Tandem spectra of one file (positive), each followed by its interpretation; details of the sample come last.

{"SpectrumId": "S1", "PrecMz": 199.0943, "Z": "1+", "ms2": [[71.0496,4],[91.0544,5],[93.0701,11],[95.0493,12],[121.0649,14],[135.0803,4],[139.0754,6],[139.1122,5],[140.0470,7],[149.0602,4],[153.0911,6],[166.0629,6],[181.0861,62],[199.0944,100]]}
Composition C8H16NaO4+; not identified further. This ion alone may not settle the call. Eluted at 1.2 min.

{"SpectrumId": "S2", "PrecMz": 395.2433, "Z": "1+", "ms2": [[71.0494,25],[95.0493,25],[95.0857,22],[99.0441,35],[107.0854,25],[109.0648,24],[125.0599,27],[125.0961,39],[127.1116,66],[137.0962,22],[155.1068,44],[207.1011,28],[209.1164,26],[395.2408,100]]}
Candidate ion formulas, none certain: C22H35O6+, score 0.90. If C22H35O6+: assigned ions: 207.1011 C12H15O3+, 155.1068 C9H15O2+, 137.0962 C9H13O+, 127.1116 C8H15O+, 125.0961 C8H13O+, 125.0599 C7H9O2+, 109.0648 C7H9O+, 107.0854 C8H11+, 99.0441 C5H7O2+, 95.0857 C7H11+, 95.0493 C6H7O+, 71.0494 C4H7O+. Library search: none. Eluted at 3.5 min.

{"SpectrumId": "S3", "PrecMz": 209.1539, "Z": "1+", "ms2": [[71.0495,49,"C4H7O+"],[93.0700,55,"C7H9+"],[99.0442,70,"C5H7O2+"],[121.0649,65,"C8H9O+ (loss of C5H12O)"],[123.0805,54,"C8H11O+ (loss of C5H10O)"],[125.0598,46,"C7H9O2+ (loss of C6H12)"],[133.1013,59,"C10H13+ (loss of C3H8O2)"],[149.0599,94],[151.1120,100,"C10H15O+ (loss of C3H6O)"],[153.0911,44,"C9H13O2+ (loss of C4H8)"],[163.1119,45,"C11H15O+ (loss of C2H6O)"],[177.0548,57],[191.1069,62],[209.1535,73,"precursor"]]}
C13H21O2+; most likely C13H20O2 as [M+H]+. No structure assigned. Eluted at 3.2 min.
Structure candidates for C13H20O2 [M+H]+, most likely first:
hydroxy-beta-ionone, CC(=O)C=CC1=C(C)CC(O)CC1(C)C, p=6%
CC(=O)C=CC12OC1(C)CCCC2(C)C, p=4%
something else, p=90%

{"SpectrumId": "S4", "PrecMz": 194.1177, "Z": "1+", "ms2": [[58.0657,15,"C3H8N+"],[107.0493,4,"C7H7O+ (loss of C4H9NO)"],[118.0464,5],[135.0442,46,"C8H7O2+ (loss of C3H9N)"],[148.0757,2,"C9H10NO+ (loss of C2H6O)"],[162.0807,4],[171.0857,5],[176.0688,4],[176.1076,2,"C11H14NO+ (loss of H2O)"],[188.9249,3],[194.1178,100,"precursor"]]}
[M]+ of C11H16NO2; a weak lead is (4-carboxyphenyl)methyl-trimethylazanium, C[N+](C)(C)Cc1ccc(C(=O)O)cc1 or something close to it. Eluted at 0.8 min.
Structure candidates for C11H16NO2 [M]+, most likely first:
(4-carboxyphenyl)methyl-trimethylazanium, C[N+](C)(C)Cc1ccc(C(=O)O)cc1, p=48%
(3-carboxyphenyl)methyl-trimethylazanium, C[N+](C)(C)Cc1cccc(C(=O)O)c1, p=6%
something else, p=46%

{"SpectrumId": "S5", "PrecMz": 155.1067, "Z": "1+", "ms2": [[71.0495,19,"C4H7O+ (loss of C5H8O)"],[81.0701,18,"C6H9+ (loss of C3H6O2)"],[95.0493,54,"C6H7O+ (loss of C3H8O)"],[95.0857,36,"C7H11+ (loss of C2H4O2)"],[97.0649,79,"C6H9O+ (loss of C3H6O)"],[99.0442,59,"C5H7O2+ (loss of C4H8)"],[109.0649,34,"C7H9O+ (loss of C2H6O)"],[109.1013,23,"C8H13+ (loss of CH2O2)"],[111.0442,56,"C6H7O2+ (loss of C3H8)"],[111.0806,21,"C7H11O+ (loss of C2H4O)"],[137.0234,32],[137.0962,18,"C9H13O+ (loss of H2O)"],[140.0469,100],[155.1068,92,"precursor"]]}
C9H15O2+; most likely C9H14O2 as [M+H]+. No structure assigned. Eluted at 0.8 min.

{"SpectrumId": "S6", "PrecMz": 328.2331, "Z": "1+", "ms2": [[89.0599,100,"C4H9O2+"],[133.0860,86,"C6H13O3+"],[177.1126,26,"C8H17O4+"],[239.1479,6],[283.1754,97,"C12H27O7+ (loss of C2H7N)"],[328.2342,8,"precursor"]]}
[M+NH4]+ of C14H30O7; best candidate, uncertain: CCOCCOCCOCCOCCOCCOCCO. Class: Organooxygen compounds. Eluted at 1.3 min.
Structure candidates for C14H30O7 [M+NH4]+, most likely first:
CCOCCOCCOCCOCCOCCOCCO, p=63%
something else, p=37%

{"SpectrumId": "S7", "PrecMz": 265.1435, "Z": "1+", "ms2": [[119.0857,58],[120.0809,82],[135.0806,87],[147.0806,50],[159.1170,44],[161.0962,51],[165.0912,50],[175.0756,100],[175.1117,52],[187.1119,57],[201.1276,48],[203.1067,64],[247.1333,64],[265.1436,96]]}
Precursor loses H2O to 247.1333, CH2O2 + H2O to 201.1276, C6H10O4 to 119.0857. Low-mass fragments fit 165.0912 C10H13O2+, 159.1170 C12H15+, 135.0806 C9H11O+, 120.0809 C8H10N+, 119.0857 C9H11+. Often a marker: 120.0809 (phenylalanine immonium); isomers are possible. Formula: undetermined. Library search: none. Eluted at 1.5 min.

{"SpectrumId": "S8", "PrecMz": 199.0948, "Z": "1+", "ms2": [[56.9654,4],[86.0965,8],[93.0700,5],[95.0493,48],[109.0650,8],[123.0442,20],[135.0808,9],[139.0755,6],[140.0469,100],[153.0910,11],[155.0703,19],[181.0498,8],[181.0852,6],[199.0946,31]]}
Low-mass fragments fit 155.0703 C8H11O3+, 139.0755 C8H11O2+, 123.0442 C7H7O2+, 109.0650 C7H9O+, 95.0493 C6H7O+. Formula: undetermined. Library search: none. Eluted at 0.9 min.

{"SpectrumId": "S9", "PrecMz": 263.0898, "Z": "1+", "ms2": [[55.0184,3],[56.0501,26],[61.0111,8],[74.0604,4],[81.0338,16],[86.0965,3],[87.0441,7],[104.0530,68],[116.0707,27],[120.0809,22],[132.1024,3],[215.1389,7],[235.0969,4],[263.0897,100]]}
Low-mass fragments fit 120.0809 C8H10N+, 116.0707 C5H10NO2+, 87.0441 C4H7O2+, 81.0338 C5H5O+, 74.0604 C3H8NO+, 56.0501 C3H6N+, 55.0184 C3H3O+. Often a marker: 120.0809 (phenylalanine immonium); isomers are possible. Formula: undetermined. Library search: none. Eluted at 1.7 min.

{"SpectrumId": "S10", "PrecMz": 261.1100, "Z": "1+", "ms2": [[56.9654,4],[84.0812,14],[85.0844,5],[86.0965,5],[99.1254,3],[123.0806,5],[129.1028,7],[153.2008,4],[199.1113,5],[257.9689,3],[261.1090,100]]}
Low-mass fragments fit 129.1028 C6H13N2O+, 123.0806 C8H11O+, 86.0965 C5H12N+, 84.0812 C5H10N+. Often a marker: 86.0965 (leucine or isoleucine immonium), 84.0812 (lysine or pipecolate immonium); isomers are possible. Formula: undetermined. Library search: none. Eluted at 1.4 min.

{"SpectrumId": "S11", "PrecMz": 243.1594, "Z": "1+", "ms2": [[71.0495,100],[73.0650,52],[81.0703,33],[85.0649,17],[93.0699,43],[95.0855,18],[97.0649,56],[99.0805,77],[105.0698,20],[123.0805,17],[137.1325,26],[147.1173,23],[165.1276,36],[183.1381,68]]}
Precursor loses C2H4O2 to 183.1381. Low-mass fragments fit 165.1276 C11H17O+, 137.1325 C10H17+, 123.0805 C8H11O+, 99.0805 C6H11O+, 97.0649 C6H9O+, 95.0855 C7H11+, 93.0699 C7H9+, 85.0649 C5H9O+, 81.0703 C6H9+, 73.0650 C4H9O+, 71.0495 C4H7O+. Formula: undetermined. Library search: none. Eluted at 3.0 min.

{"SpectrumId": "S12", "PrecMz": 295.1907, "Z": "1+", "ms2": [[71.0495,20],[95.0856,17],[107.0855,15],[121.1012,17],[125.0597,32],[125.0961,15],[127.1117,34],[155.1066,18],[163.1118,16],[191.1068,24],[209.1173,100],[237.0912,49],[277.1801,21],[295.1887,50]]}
Precursor loses H2O to 277.1801. Low-mass fragments fit 163.1118 C11H15O+, 155.1066 C9H15O2+, 127.1117 C8H15O+, 125.0961 C8H13O+, 125.0597 C7H9O2+, 121.1012 C9H13+, 107.0855 C8H11+, 95.0856 C7H11+, 71.0495 C4H7O+. Formula: undetermined. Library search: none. Eluted at 3.4 min.

{"SpectrumId": "S13", "PrecMz": 595.3458, "Z": "1+", "ms2": [[79.0545,8,"C6H7+"],[81.0338,10,"C5H5O+"],[83.0494,7,"C5H7O+"],[151.0751,7,"C9H11O2+"],[167.0703,30,"C9H11O3+"],[181.0500,12,"C9H9O4+"],[379.2086,21,"C19H32NaO6+"],[381.2250,7,"C19H34NaO6+"],[435.2356,8,"C22H36NaO7+"],[437.2530,9],[453.2453,11,"C22H38NaO8+"],[479.2614,23,"C24H40NaO8+"],[537.3086,11],[595.3463,100,"precursor"]]}
Ion formula probably C30H52NaO10+. Eluted at 3.7 min.

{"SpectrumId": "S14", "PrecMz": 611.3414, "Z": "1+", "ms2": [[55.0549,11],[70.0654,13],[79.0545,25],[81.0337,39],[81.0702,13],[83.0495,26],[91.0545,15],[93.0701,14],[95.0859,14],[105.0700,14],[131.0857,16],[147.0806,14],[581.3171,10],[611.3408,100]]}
Low-mass fragments fit 131.0857 C10H11+, 105.0700 C8H9+, 95.0859 C7H11+, 93.0701 C7H9+, 91.0545 C7H7+, 83.0495 C5H7O+, 81.0702 C6H9+, 81.0337 C5H5O+, 79.0545 C6H7+, 70.0654 C4H8N+. Often a marker: 91.0545 (benzyl or tropylium), 70.0654 (proline immonium); isomers are possible. Formula: undetermined. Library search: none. Eluted at 3.2 min.

{"SpectrumId": "S15", "PrecMz": 209.1538, "Z": "1+", "ms2": [[71.0495,27,"C4H7O+"],[93.0336,31,"C6H5O+"],[93.0700,29,"C7H9+"],[106.0414,45,"C7H6O+•"],[107.0856,28,"C8H11+"],[121.0649,65,"C8H9O+ (loss of C5H12O)"],[123.0805,53,"C8H11O+ (loss of C5H10O)"],[125.0598,44,"C7H9O2+ (loss of C6H12)"],[149.0599,100],[149.0962,28,"C10H13O+ (loss of C3H8O)"],[151.1119,51,"C10H15O+ (loss of C3H6O)"],[153.0911,26,"C9H13O2+ (loss of C4H8)"],[177.0548,52],[209.1537,34,"precursor"]]}
C13H21O2+; most likely C13H20O2 as [M+H]+. No structure assigned. Eluted at 3.7 min.

{"SpectrumId": "S16", "PrecMz": 332.2187, "Z": "1+", "ms2": [[72.0812,7,"C4H10N+"],[86.0967,100,"C5H12N+"],[102.0550,6,"C4H8NO2+"],[132.1022,9,"C6H14NO2+"],[155.0818,10,"C7H11N2O2+"],[173.0919,10,"C7H13N2O3+"],[185.1654,8,"C10H21N2O+"],[199.1807,36,"C11H23N2O+"],[201.0873,6,"C8H13N2O4+"],[213.1596,5,"C11H21N2O2+"],[227.1753,9,"C12H23N2O2+"]]}
C15H30N3O5+; most likely C15H29N3O5 as [M+H]+. No structure assigned. Class: Polypeptides. Eluted at 0.9 min.
Structure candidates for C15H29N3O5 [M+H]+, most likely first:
Ile-Ile-Ser, CCC(C)C(N)C(=O)NC(C(=O)NC(CO)C(=O)O)C(C)CC, p=9%
Ile-Leu-Ser, CCC(C)C(N)C(=O)NC(CC(C)C)C(=O)NC(CO)C(=O)O, p=8%
Leu-Ile-Ser, CCC(C)C(NC(=O)C(N)CC(C)C)C(=O)NC(CO)C(=O)O, p=7%
Leu-Leu-Ser, CC(C)CC(N)C(=O)NC(CC(C)C)C(=O)NC(CO)C(=O)O, p=5%
something else, p=71%

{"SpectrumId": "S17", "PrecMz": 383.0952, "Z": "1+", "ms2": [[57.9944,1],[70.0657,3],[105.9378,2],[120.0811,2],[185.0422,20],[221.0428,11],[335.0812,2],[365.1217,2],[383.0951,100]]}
Precursor loses C6H10O5 to 221.0428. Low-mass fragments fit 120.0811 C8H10N+, 70.0657 C4H8N+. Formula: undetermined. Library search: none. Eluted at 0.7 min.

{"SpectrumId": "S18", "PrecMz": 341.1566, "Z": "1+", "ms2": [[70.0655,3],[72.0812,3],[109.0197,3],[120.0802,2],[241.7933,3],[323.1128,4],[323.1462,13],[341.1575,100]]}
Precursor loses H2O to 323.1462. Low-mass fragments fit 72.0812 C4H10N+, 70.0655 C4H8N+. Often a marker: 70.0655 (proline immonium); isomers are possible. Formula: undetermined. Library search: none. Eluted at 1.1 min.

{"SpectrumId": "S19", "PrecMz": 155.1067, "Z": "1+", "ms2": [[71.0495,22,"C4H7O+ (loss of C5H8O)"],[81.0702,40,"C6H9+ (loss of C3H6O2)"],[95.0493,49,"C6H7O+ (loss of C3H8O)"],[95.0856,39,"C7H11+ (loss of C2H4O2)"],[97.0649,87,"C6H9O+ (loss of C3H6O)"],[99.0442,70,"C5H7O2+ (loss of C4H8)"],[109.0650,38,"C7H9O+ (loss of C2H6O)"],[109.1013,21,"C8H13+ (loss of CH2O2)"],[111.0442,99,"C6H7O2+ (loss of C3H8)"],[123.0442,27],[129.0547,24],[137.0962,25,"C9H13O+ (loss of H2O)"],[140.0469,73],[155.1068,100,"precursor"]]}
C9H15O2+; most likely C9H14O2 as [M+H]+. No structure assigned. Eluted at 1.0 min.

{"SpectrumId": "S20", "PrecMz": 463.1575, "Z": "1+", "ms2": [[205.0474,82,"C9H10NaO4+"],[266.0761,16,"C11H15NaO6+•"],[463.1581,100,"precursor"]]}
Ion formula probably C21H28NaO10+. Eluted at 1.6 min.

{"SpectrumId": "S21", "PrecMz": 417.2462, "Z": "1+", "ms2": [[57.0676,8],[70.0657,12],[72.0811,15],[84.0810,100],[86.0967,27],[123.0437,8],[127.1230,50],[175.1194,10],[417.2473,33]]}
Low-mass fragments fit 127.1230 C7H15N2+, 123.0437 C7H7O2+, 86.0967 C5H12N+, 84.0810 C5H10N+, 72.0811 C4H10N+, 70.0657 C4H8N+. Often a marker: 86.0967 (leucine or isoleucine immonium), 84.0810 (lysine or pipecolate immonium); isomers are possible. Candidate ion formulas, none certain: C17H33N6O6+, score 0.21. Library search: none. Eluted at 1.0 min.

{"SpectrumId": "S22", "PrecMz": 227.0915, "Z": "1+", "ms2": [[55.0184,4,"C3H3O+"],[73.0287,42,"C3H5O2+"],[123.0440,11,"C7H7O2+"],[140.0467,45,"C7H8O3+•"],[155.0703,85,"C8H11O3+ from *c1cc(OC)c(O)c(OC)c1"],[181.0495,100,"C9H9O4+ (loss of C2H6O)"],[209.0808,27,"C11H13O4+ (loss of H2O)"],[227.0914,21,"precursor"]]}
Likely COc1cc(C(=O)CCO)cc(OC)c1O (C11H14O5, [M+H]+). Class: Organooxygen compounds. Eluted at 2.2 min.
Structure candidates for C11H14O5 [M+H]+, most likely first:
COc1cc(C(=O)CCO)cc(OC)c1O, p=73%
something else, p=27%

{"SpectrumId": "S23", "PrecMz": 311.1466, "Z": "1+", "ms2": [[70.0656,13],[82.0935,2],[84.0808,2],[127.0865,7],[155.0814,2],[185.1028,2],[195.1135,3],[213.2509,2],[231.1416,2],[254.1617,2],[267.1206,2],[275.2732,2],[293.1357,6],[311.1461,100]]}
Precursor loses H2O to 293.1357. Candidate ion formulas, none certain: C12H19N6O4+, score 0.73. The first would be C12H18N6O4 as [M+H]+. If C12H19N6O4+: fragments: 293.1357 C12H17N6O3+, 267.1206 C10H15N6O3+, 195.1135 C10H15N2O2+, 185.1028 C7H13N4O2+, 155.0814 C7H11N2O2+, 127.0865 C6H11N2O+, 84.0808 C5H10N+, 70.0656 C4H8N+. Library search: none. Eluted at 1.2 min.

{"SpectrumId": "S24", "PrecMz": 383.2049, "Z": "1+", "ms2": [[71.0494,6,"C4H7O+"],[80.0235,13],[93.0699,6,"C7H9+"],[99.0441,12,"C5H7O2+"],[123.0416,88,"C5H8NaO2+"],[123.0804,5,"C8H11O+"],[125.0961,8,"C8H13O+"],[127.1122,7,"C8H15O+"],[135.0804,6,"C9H11O+"],[167.0685,17,"C7H12NaO3+"],[195.1008,6,"C11H15O3+"],[267.1222,9],[365.1938,11,"C18H30NaO6+ (loss of H2O)"],[383.2039,100,"precursor"]]}
Ion formula probably C18H32NaO7+. This scan alone may not settle the call. Eluted at 3.3 min.
Structure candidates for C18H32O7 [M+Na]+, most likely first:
Tributyl citrate, CCCCOC(=O)CC(O)(CC(=O)OCCCC)C(=O)OCCCC, p=18%
something else, p=82%

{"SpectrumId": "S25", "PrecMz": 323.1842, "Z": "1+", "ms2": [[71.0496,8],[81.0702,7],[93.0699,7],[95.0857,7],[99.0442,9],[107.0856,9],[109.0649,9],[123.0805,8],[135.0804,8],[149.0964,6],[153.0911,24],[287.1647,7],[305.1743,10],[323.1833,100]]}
Precursor loses H2O to 305.1743. Low-mass fragments fit 149.0964 C10H13O+, 135.0804 C9H11O+, 123.0805 C8H11O+, 109.0649 C7H9O+, 107.0856 C8H11+, 99.0442 C5H7O2+, 95.0857 C7H11+, 93.0699 C7H9+, 81.0702 C6H9+, 71.0496 C4H7O+. Formula: undetermined. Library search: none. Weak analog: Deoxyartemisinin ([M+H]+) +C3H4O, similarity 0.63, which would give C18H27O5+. Eluted at 3.4 min.

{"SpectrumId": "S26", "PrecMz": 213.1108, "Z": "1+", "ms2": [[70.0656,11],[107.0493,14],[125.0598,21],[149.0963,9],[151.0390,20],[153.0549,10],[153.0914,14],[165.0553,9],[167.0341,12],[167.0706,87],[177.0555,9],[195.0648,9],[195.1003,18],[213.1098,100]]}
Precursor loses H2O to 195.1003. Low-mass fragments fit 167.0706 C9H11O3+, 153.0914 C9H13O2+, 153.0549 C8H9O3+, 149.0963 C10H13O+, 125.0598 C7H9O2+, 107.0493 C7H7O+, 70.0656 C4H8N+. Formula: undetermined. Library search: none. Eluted at 1.3 min.

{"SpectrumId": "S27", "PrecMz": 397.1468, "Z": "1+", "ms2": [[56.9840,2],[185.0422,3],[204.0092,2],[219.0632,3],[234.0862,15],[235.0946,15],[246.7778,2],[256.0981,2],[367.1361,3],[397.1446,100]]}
Precursor loses CH2O to 367.1361, C6H10O5 to 235.0946. Candidate ion formulas, none certain: C17H26NaO9+, score 0.53. The first would be C17H26O9 as [M+Na]+. If C17H26NaO9+: assigned ions: 367.1361 C16H24NaO8+, 235.0946 C11H16NaO4+, 219.0632 C10H12NaO4+, 185.0422 C6H10NaO5+. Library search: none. Eluted at 1.9 min.

{"SpectrumId": "S28", "PrecMz": 331.1181, "Z": "1+", "ms2": [[95.0493,11,"C6H7O+"],[99.0441,12,"C5H7O2+"],[137.0597,10,"C8H9O2+"],[147.1169,8,"C11H15+"],[149.0598,7,"C9H9O2+"],[149.0963,8,"C10H13O+"],[151.0751,12,"C9H11O2+"],[183.0808,12,"C13H11O+"],[211.0764,12,"C14H11O2+"],[225.0914,7,"C15H13O2+"],[243.1024,7,"C15H15O3+ (loss of C3H4O3)"],[271.0966,8,"C16H15O4+ (loss of C2H4O2)"],[299.0918,6,"C17H15O5+ (loss of CH4O)"],[331.1176,100,"precursor"]]}
Ion formula probably C18H19O6+. Eluted at 3.4 min.
Structure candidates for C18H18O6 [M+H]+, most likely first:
COc1c2c(c(C=O)c3c(COC(C)=O)coc13)C(C)C(O)C=C2, p=7%
Simplicildone A, COCc1c(O)cc(C)c2c1Oc1c(C)cc(O)c(C)c1OC2=O, p=3%
something else, p=90%

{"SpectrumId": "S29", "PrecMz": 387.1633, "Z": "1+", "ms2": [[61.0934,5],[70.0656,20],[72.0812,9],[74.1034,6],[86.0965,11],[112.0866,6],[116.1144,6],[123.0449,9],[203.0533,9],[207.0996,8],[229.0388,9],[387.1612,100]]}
Precursor loses C6H12O6 to 207.0996. Low-mass fragments fit 112.0866 C5H10N3+, 86.0965 C5H12N+, 72.0812 C4H10N+, 70.0656 C4H8N+. Often a marker: 86.0965 (leucine or isoleucine immonium), 70.0656 (proline immonium); isomers are possible. Formula: undetermined. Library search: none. Eluted at 1.0 min.

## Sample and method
Sample origin: Homo sapiens
MS platform: Q Exactive
Sample metadata: material: saliva swab; treatment: bacteriophage therapy with antibiotics; clinical group: Staphylococcus aureus device infection; extract: methanol-water (4:1); method: C18 reverse phase, positive ESI, Q Exactive; time: day 32
Data set: Bacteriophage
Repository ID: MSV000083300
